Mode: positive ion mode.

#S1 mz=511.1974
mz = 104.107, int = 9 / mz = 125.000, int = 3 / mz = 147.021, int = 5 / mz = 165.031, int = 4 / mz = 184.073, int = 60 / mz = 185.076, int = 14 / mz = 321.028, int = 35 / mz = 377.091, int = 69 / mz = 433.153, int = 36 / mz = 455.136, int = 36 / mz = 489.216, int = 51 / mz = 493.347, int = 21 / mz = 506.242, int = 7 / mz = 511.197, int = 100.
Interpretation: Neutral losses: C4H8 to 455.136, C6H6 to 433.153. Low-mass fragments fit 104.107 C5H14NO+. No confident formula. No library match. It comes off at 130 s.

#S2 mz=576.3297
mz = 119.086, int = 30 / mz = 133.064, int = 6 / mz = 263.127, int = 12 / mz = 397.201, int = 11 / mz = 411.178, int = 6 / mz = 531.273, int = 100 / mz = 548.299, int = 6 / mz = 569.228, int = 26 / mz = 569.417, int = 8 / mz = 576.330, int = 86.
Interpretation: Neutral losses: C2H7N to 531.273. Low-mass fragments fit 119.086 C9H11+. Ranked ion formulas (unconfirmed): C35H46NO6+, score 0.38; C28H51NO9P+, score 0.11. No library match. It comes off at 135 s.

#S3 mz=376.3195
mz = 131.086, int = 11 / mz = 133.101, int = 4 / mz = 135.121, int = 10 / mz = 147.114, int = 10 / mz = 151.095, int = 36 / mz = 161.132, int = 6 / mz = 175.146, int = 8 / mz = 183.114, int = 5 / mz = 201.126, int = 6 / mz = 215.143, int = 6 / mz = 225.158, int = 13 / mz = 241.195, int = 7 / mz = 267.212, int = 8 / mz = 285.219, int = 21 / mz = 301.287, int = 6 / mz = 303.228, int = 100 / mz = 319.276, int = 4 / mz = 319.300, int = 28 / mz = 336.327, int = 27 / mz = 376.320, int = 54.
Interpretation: Best ion formula, uncertain: C24H42NO2+. Some main peaks are unassigned, so the spectrum may be mixed. It comes off at 121 s.

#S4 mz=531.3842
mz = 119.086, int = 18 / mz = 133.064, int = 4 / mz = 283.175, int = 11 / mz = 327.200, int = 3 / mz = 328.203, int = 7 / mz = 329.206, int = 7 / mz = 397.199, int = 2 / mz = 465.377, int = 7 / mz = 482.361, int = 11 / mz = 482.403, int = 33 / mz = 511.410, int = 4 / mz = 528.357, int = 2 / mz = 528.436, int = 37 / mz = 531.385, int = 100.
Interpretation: Ion formula C27H56NaO8+; adduct and structure open. This ion alone may not settle the call. It comes off at 123 s.

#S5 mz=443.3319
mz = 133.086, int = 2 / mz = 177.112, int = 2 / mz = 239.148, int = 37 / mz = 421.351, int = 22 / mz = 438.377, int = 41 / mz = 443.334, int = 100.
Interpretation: Ion formula C23H48NaO6+; adduct and structure open. This ion alone may not settle the call. It comes off at 127 s.

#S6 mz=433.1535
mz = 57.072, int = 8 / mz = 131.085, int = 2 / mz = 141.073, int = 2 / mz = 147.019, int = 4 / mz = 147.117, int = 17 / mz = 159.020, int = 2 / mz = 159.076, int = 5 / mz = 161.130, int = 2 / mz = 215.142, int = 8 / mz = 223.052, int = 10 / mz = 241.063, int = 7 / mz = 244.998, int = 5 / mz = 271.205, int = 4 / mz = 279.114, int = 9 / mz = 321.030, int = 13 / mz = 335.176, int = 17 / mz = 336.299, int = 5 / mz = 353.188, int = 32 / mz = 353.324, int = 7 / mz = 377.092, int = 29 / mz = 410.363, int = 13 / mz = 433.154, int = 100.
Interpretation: Neutral losses: C4H8 to 377.092, HPO3 to 353.188, H3PO4 to 335.176. Low-mass fragments fit 159.076 C6H11N2O3+, 147.117 C11H15+, 131.085 C10H11+. No confident formula. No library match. It comes off at 124 s.

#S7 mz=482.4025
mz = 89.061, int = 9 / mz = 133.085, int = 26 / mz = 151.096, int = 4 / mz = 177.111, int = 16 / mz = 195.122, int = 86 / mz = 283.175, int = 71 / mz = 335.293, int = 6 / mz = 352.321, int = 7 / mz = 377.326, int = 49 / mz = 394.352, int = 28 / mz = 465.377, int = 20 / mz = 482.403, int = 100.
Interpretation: C25H56NO7+; most likely C25H52O7 as [M+NH4]+. No structure assigned. Likely class: Organooxygen compounds. (p = 0.86). It comes off at 132 s.
Candidates for C25H52O7 [M+NH4]+, with the chance of each: 22% CCCCCCCCCCCCCOCCOCCOCCOCCOCCOCCO; 10% CCCCCCCCCCCC(C)OCCOCCOCCOCCOCCOCCO (in silico); 68% other
Peaks: 151.096 C6H15O4+; 195.122 C8H19O5+; 283.175 C12H27O7+; 335.293 C22H39O2+; 352.321 C22H42NO2+; 377.326 C21H45O5+; 465.377 C25H53O7+; 482.403 C25H56NO7+ precursor

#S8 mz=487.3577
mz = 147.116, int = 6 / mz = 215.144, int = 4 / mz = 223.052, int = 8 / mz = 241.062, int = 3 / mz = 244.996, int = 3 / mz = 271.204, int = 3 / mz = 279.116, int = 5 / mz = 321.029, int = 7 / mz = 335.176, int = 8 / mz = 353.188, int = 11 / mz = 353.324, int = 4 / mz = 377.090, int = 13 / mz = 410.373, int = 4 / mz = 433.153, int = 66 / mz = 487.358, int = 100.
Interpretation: Ion formula C25H52NaO7+; adduct and structure open. This ion alone may not settle the call. It comes off at 124 s.

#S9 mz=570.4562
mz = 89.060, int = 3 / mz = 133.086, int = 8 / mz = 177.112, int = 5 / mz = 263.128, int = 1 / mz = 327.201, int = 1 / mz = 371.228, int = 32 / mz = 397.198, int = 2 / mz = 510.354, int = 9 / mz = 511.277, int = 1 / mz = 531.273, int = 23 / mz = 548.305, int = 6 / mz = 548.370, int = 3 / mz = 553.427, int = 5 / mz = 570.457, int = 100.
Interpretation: C29H64NO9+; most likely C29H60O9 as [M+NH4]+. No structure assigned. It comes off at 125 s.

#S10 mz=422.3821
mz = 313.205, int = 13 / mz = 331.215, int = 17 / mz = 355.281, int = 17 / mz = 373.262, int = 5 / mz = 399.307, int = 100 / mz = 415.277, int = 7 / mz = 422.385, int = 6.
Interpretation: Best ion formula, uncertain: C23H52NO5+. A better scan would help confirm this. Some main peaks are unassigned, so the spectrum may be mixed. It comes off at 134 s.

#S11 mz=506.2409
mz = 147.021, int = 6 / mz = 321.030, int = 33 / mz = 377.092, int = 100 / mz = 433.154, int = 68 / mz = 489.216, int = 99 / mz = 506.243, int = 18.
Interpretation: C23H42NO7P2+; most likely C23H38O7P2 as [M+NH4]+. No structure assigned. (p = 0.81). It comes off at 130 s.
Candidates for C23H38O7P2 [M+NH4]+, with the chance of each: 18% CC(C)(C)c1cc(C(C)(C)C)c(OP2OCC3(CO2)COP(=O)(O)OC3)c(C(C)(C)C)c1 (in silico); 82% other
Peaks: 147.021 C5H8O3P+; 321.030 C11H15O7P2+; 377.092 C15H23O7P2+; 433.154 C19H31O7P2+; 489.216 C23H39O7P2+; 506.243 C23H42NO7P2+ precursor

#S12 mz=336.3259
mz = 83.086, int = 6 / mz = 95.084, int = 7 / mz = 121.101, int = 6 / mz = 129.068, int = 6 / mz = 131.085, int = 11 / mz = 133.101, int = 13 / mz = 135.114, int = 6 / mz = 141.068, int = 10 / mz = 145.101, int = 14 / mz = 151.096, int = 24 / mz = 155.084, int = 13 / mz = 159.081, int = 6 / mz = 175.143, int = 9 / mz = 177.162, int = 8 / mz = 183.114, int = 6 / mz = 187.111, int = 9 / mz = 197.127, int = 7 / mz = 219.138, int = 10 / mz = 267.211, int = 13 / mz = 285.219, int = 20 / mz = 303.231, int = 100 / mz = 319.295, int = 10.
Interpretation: Best ion formula, uncertain: C22H42NO+. A better scan would help confirm this. Some main peaks are unassigned, so the spectrum may be mixed. It comes off at 121 s.

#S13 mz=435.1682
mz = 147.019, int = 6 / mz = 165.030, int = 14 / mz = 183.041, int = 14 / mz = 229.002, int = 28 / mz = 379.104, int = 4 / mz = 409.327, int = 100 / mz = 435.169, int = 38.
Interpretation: Ion formula C19H33O7P2+; adduct and structure open. A better scan would help confirm this. Some main peaks are unassigned, so the spectrum may be mixed. It comes off at 119 s.

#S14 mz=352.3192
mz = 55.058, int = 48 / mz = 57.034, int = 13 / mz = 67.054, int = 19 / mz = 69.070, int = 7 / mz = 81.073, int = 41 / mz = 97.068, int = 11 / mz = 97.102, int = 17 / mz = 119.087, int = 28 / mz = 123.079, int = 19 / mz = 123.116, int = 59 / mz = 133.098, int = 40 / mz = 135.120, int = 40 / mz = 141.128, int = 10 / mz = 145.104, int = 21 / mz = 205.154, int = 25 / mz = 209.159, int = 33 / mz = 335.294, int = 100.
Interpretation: Neutral losses: NH3 to 335.294. Low-mass fragments fit 141.128 C9H17O+, 123.116 C9H15+, 97.102 C7H13+, 69.070 C5H9+, 67.054 C5H7+, 57.034 C3H5O+. No confident formula. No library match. It comes off at 131 s.

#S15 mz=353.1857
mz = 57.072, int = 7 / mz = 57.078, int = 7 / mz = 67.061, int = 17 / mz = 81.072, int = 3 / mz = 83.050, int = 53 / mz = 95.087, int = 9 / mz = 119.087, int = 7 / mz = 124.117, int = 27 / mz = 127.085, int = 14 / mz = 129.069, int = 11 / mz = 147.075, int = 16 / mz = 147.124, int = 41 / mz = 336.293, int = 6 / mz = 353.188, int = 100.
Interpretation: Best ion formula, uncertain: C21H25N2O3+. A better scan would help confirm this. It comes off at 124 s.

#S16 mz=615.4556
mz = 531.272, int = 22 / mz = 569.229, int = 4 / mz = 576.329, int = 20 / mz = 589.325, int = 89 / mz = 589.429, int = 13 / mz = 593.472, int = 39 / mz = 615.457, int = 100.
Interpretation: Best ion formula, uncertain: C36H64NaO6+. This ion alone may not settle the call. Some main peaks are unassigned, so the spectrum may be mixed. It comes off at 136 s.

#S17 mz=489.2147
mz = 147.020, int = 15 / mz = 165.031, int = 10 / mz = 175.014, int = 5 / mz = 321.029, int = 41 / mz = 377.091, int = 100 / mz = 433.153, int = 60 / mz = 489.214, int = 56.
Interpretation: Neutral losses: C4H8 to 433.153. Ranked ion formulas (unconfirmed): C28H35NaO4P+, score 0.09. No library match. It comes off at 129 s.

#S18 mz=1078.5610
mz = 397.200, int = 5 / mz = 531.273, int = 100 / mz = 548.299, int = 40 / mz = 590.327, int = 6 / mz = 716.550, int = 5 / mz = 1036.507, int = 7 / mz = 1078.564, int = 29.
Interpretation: Best ion formula, uncertain: C66H80NO12+. This ion alone may not settle the call. Some main peaks are unassigned, so the spectrum may be mixed. It comes off at 133 s.

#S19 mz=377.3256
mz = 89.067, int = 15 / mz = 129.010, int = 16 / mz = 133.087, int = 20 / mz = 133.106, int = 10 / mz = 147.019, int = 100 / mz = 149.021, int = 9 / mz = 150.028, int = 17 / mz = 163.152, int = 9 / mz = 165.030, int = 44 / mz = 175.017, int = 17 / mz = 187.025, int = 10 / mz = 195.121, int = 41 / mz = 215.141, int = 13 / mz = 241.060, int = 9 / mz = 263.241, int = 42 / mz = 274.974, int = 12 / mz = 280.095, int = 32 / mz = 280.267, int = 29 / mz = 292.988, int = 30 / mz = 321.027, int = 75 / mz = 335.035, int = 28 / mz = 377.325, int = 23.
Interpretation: Best ion formula, uncertain: C21H45O5+. A better scan would help confirm this. Some main peaks are unassigned, so the spectrum may be mixed. It comes off at 129 s.

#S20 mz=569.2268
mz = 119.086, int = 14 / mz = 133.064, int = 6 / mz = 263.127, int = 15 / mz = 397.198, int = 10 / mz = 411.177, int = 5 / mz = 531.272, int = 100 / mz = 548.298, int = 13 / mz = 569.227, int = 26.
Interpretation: Best ion formula, uncertain: C33H38KO6+. This ion alone may not settle the call. Some main peaks are unassigned, so the spectrum may be mixed. It comes off at 135 s.

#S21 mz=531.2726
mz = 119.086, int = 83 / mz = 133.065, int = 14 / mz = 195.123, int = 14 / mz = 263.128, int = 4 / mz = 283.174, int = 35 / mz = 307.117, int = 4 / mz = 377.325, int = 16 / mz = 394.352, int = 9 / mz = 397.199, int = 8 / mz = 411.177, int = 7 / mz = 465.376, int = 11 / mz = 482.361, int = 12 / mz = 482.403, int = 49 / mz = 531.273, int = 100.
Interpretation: Best ion formula, uncertain: C33H39O6+. This ion alone may not settle the call. It comes off at 132 s.

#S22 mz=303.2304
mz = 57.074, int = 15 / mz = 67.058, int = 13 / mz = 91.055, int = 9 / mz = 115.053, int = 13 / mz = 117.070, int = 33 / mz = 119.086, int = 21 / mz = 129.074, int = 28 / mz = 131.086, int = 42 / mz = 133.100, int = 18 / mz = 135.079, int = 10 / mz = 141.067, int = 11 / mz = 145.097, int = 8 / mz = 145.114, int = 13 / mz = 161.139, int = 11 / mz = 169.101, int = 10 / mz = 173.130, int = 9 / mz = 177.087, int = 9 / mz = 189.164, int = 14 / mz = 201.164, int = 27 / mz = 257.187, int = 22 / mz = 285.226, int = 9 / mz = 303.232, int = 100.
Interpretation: Ion formula C20H31O2+; adduct and structure open. It comes off at 121 s.

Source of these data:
Sample origin: Homo sapiens
Material: plasma
Data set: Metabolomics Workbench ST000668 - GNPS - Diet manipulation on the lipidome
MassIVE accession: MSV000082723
